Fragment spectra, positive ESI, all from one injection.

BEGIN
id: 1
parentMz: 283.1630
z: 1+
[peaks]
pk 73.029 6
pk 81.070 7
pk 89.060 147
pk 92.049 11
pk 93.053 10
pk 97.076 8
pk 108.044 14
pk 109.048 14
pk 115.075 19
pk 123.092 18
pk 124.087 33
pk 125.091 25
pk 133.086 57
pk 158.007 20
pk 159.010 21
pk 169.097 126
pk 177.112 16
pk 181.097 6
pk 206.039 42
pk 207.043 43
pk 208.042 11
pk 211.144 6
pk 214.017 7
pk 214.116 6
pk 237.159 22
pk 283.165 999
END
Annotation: Low-mass fragments fit 124.087 C6H10N3+, 115.075 C6H11O2+, 97.076 C5H9N2+, 89.060 C4H9O2+. Often a marker: 89.060 (polyethylene glycol unit); isomers are possible. No confident formula. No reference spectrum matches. RT 2.3 min.

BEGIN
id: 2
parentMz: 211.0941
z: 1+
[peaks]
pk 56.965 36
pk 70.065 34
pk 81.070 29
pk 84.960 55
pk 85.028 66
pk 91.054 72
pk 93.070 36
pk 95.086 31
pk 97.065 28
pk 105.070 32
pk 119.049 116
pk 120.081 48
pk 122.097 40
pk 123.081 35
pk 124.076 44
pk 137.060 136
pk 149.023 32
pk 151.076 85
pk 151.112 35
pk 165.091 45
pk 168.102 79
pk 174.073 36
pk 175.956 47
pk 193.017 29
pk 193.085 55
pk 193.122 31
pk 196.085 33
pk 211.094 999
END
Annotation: Low-mass fragments fit 120.081 C8H10N+, 97.065 C6H9O+, 95.086 C7H11+, 85.028 C4H5O2+, 81.070 C6H9+, 70.065 C4H8N+. Often a marker: 120.081 (phenylalanine immonium), 70.065 (proline immonium); isomers are possible. No confident formula. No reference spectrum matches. RT 2.9 min.

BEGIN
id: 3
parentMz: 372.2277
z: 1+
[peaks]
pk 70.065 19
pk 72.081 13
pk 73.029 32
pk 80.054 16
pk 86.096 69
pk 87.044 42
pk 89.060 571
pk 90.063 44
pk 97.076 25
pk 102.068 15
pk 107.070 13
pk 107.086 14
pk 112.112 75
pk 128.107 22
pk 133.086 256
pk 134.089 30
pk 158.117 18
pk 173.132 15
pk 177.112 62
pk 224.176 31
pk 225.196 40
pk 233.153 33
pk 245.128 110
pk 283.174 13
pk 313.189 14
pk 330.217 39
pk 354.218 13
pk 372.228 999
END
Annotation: Low-mass fragments fit 112.112 C7H14N+, 89.060 C4H9O2+, 87.044 C4H7O2+, 86.096 C5H12N+, 73.029 C3H5O2+. Often a marker: 89.060 (polyethylene glycol unit); isomers are possible. No confident formula. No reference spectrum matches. RT 3.1 min.

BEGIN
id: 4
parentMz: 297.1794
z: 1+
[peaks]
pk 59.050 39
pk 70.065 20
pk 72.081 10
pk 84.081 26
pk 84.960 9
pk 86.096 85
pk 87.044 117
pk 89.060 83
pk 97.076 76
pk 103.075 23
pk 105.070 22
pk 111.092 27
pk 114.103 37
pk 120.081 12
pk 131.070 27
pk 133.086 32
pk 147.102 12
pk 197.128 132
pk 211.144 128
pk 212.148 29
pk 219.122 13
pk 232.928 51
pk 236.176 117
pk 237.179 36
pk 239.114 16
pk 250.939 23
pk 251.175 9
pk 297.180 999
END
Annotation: Ion formula probably C15H25N2O4+. A better scan would help confirm this. RT 2.1 min.

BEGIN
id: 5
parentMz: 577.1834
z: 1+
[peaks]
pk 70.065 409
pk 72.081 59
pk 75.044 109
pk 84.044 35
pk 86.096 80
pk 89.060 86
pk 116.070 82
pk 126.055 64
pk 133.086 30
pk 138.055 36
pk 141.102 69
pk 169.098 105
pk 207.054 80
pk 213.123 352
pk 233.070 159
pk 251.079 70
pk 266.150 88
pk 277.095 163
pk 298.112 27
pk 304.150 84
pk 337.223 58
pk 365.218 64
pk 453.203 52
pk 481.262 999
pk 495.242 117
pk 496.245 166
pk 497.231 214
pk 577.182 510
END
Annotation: Low-mass fragments fit 141.102 C7H13N2O+, 116.070 C5H10NO2+, 89.060 C4H9O2+, 86.096 C5H12N+, 75.044 C3H7O2+, 72.081 C4H10N+, 70.065 C4H8N+. Often a marker: 70.065 (proline immonium); isomers are possible. No confident formula. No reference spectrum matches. RT 2.6 min.

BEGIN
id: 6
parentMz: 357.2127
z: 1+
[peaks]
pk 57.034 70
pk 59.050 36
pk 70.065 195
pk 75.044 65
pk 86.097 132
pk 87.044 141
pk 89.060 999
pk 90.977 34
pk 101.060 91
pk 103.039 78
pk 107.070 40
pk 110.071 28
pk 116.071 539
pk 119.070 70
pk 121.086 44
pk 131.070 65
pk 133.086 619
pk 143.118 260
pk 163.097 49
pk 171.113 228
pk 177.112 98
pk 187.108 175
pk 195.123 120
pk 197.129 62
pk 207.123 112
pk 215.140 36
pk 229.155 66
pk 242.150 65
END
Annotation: Ion formula probably C16H29N4O5+. RT 2.0 min.

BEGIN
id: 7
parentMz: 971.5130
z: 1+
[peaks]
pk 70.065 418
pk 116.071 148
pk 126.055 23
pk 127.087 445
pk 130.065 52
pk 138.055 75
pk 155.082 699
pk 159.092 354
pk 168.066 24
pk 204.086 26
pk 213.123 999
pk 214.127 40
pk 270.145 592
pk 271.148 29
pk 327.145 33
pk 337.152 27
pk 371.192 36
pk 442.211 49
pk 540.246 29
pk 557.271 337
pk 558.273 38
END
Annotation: Low-mass fragments fit 159.092 C10H11N2+, 155.082 C7H11N2O2+, 138.055 C7H8NO2+, 130.065 C9H8N+, 127.087 C6H11N2O+, 116.071 C5H10NO2+, 70.065 C4H8N+. Often a marker: 159.092 (tryptophan immonium), 70.065 (proline immonium); isomers are possible. No confident formula. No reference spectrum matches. RT 2.6 min.

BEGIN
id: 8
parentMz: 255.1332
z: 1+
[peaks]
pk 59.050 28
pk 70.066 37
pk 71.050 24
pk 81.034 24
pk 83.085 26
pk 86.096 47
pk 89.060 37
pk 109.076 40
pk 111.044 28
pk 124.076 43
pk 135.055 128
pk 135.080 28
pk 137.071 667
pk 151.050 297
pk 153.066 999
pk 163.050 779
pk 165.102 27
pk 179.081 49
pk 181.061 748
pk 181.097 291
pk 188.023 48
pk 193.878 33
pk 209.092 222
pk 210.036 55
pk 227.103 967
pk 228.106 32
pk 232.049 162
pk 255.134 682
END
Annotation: Losses from the precursor: C2H4 to 227.103, C2H6O to 209.092. Ion formula probably C12H19N2O4+. RT 2.4 min.
Possible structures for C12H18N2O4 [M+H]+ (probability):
  diethyl 2-propyl-1H-imidazole-4,5-dicarboxylate, CCCc1nc(C(=O)OCC)c(C(=O)OCC)[nH]1 0.38
  diethyl 2,5-diaminocyclohexa-1,4-diene-1,4-dicarboxylate, CCOC(=O)C1=C(N)CC(C(=O)OCC)=C(N)C1 0.08
  none of these 0.54

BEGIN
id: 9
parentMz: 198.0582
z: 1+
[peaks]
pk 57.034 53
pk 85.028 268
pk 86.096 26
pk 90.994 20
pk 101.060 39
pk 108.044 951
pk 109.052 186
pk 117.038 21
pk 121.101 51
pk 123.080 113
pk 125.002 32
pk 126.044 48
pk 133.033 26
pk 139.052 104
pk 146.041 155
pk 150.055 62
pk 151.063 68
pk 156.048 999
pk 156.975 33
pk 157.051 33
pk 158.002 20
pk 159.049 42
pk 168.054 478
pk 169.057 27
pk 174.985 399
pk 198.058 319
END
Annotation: Losses from the precursor: C2H2O to 156.048. Ion formula probably C9H12NO2S+. RT 2.3 min.

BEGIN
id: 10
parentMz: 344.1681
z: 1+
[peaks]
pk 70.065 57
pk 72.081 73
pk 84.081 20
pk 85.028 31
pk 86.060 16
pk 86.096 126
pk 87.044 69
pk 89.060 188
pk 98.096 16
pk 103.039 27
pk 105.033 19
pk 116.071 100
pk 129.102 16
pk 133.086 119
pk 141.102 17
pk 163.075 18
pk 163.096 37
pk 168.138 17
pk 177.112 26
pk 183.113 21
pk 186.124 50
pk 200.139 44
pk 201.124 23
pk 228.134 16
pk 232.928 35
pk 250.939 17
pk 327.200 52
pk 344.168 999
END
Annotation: Low-mass fragments fit 116.071 C5H10NO2+, 103.039 C4H7O3+, 89.060 C4H9O2+, 87.044 C4H7O2+, 86.096 C5H12N+, 85.028 C4H5O2+, 72.081 C4H10N+, 70.065 C4H8N+. Often a marker: 89.060 (polyethylene glycol unit), 86.096 (leucine or isoleucine immonium), 70.065 (proline immonium); isomers are possible. No confident formula. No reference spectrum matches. RT 2.1 min.

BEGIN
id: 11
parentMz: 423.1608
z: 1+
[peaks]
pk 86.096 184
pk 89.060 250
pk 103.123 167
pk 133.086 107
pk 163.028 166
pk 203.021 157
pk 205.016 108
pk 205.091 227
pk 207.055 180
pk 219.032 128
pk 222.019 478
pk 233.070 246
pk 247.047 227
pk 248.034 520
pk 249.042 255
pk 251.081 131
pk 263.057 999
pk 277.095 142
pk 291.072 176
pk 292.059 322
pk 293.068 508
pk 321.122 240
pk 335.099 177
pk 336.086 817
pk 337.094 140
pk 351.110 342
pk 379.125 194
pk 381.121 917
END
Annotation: Low-mass fragments fit 103.123 C5H15N2+, 89.060 C4H9O2+, 86.096 C5H12N+. Often a marker: 89.060 (polyethylene glycol unit), 86.096 (leucine or isoleucine immonium); isomers are possible. No confident formula. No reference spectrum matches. RT 2.4 min.

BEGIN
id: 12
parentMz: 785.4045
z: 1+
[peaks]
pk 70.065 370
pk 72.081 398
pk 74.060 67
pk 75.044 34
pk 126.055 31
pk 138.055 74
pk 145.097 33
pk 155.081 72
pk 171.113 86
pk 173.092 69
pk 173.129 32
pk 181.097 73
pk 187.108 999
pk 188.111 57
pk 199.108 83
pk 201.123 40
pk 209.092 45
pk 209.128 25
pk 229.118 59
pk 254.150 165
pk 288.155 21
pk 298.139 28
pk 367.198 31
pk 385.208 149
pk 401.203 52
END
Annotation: Low-mass fragments fit 171.113 C8H15N2O2+, 138.055 C7H8NO2+, 74.060 C3H8NO+, 72.081 C4H10N+, 70.065 C4H8N+. Often a marker: 70.065 (proline immonium); isomers are possible. No confident formula. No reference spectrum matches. RT 2.1 min.

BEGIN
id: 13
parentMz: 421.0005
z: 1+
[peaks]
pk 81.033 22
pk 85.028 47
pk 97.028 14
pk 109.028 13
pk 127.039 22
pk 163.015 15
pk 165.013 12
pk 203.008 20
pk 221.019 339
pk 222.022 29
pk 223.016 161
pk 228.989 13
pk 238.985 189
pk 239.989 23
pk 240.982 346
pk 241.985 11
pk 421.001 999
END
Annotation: Low-mass fragments fit 127.039 C6H7O3+, 85.028 C4H5O2+. No confident formula. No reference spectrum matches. RT 2.3 min.

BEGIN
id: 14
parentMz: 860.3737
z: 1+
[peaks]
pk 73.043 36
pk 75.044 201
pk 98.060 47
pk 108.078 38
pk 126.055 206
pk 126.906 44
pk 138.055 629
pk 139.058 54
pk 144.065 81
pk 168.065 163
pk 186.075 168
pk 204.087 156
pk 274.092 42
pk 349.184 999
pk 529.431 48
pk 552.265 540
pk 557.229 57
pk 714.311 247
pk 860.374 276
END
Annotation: Low-mass fragments fit 144.065 C6H10NO3+, 138.055 C7H8NO2+, 126.055 C6H8NO2+, 75.044 C3H7O2+. No confident formula. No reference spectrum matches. RT 2.1 min.

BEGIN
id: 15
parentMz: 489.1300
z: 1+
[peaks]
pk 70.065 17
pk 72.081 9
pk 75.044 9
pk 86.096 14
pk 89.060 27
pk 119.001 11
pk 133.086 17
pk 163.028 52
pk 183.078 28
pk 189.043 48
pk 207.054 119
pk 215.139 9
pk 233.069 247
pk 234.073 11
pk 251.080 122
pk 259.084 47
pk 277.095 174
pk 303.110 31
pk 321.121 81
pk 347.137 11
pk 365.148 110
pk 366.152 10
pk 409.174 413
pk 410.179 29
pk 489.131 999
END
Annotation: Losses from the precursor: SO3 to 409.174. Low-mass fragments fit 89.060 C4H9O2+. No confident formula. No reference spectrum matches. RT 2.2 min.

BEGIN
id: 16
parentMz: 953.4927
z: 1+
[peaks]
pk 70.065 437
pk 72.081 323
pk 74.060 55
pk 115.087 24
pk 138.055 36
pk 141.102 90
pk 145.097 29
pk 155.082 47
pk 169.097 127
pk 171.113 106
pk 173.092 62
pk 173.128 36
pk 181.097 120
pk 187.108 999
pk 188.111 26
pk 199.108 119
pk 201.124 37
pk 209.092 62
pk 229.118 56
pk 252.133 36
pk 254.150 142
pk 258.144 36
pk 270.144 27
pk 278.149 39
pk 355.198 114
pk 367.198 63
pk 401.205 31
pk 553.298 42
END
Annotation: Low-mass fragments fit 173.092 C7H13N2O3+, 171.113 C8H15N2O2+, 74.060 C3H8NO+, 72.081 C4H10N+, 70.065 C4H8N+. Often a marker: 70.065 (proline immonium); isomers are possible. No confident formula. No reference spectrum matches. RT 2.4 min.

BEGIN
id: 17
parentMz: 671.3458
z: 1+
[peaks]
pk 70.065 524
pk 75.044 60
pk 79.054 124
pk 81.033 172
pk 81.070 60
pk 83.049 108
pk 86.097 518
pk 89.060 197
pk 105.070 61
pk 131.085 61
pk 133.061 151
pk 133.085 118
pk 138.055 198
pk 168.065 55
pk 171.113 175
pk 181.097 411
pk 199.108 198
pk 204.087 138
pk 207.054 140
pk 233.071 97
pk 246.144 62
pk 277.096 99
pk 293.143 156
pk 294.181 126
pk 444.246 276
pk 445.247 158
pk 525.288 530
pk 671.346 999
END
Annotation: Losses from the precursor: C6H10O4 to 525.288. Low-mass fragments fit 171.113 C8H15N2O2+, 138.055 C7H8NO2+, 89.060 C4H9O2+, 86.097 C5H12N+, 83.049 C5H7O+, 81.033 C5H5O+, 79.054 C6H7+, 70.065 C4H8N+. Often a marker: 89.060 (polyethylene glycol unit), 86.097 (leucine or isoleucine immonium), 70.065 (proline immonium); isomers are possible. No confident formula. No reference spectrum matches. RT 2.9 min.

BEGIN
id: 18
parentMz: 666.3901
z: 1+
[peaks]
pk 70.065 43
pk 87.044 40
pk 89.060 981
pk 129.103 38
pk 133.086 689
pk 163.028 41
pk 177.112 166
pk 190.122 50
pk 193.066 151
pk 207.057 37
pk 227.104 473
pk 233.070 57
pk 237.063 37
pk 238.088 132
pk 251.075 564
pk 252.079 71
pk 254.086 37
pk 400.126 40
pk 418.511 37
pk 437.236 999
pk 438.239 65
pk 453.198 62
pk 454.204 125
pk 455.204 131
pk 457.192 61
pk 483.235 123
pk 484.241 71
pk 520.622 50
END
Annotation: Low-mass fragments fit 89.060 C4H9O2+. Often a marker: 89.060 (polyethylene glycol unit); isomers are possible. No confident formula. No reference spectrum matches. RT 2.6 min.

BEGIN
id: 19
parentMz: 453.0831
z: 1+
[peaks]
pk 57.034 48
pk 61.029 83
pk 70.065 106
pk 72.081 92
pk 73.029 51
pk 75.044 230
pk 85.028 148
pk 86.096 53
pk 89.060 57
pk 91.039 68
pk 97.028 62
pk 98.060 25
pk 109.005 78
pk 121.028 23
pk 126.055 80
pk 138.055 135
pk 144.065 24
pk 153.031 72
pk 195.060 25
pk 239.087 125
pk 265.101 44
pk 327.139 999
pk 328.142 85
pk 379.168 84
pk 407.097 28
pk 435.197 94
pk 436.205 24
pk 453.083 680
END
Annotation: Low-mass fragments fit 138.055 C7H8NO2+, 91.039 C3H7O3+, 89.060 C4H9O2+, 85.028 C4H5O2+, 75.044 C3H7O2+, 72.081 C4H10N+, 70.065 C4H8N+, 61.029 C2H5O2+. No confident formula. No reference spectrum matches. RT 2.0 min.

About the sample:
Organism or sample type: Homo sapiens
Instrument: Q Exactive
Study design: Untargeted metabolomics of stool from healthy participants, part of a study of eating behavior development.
Sample: clinical group: healthy; material: stool; method: C18 RP-UHPLC, Q Exactive, positive mode; extract: ethanol-water (9:1)
Data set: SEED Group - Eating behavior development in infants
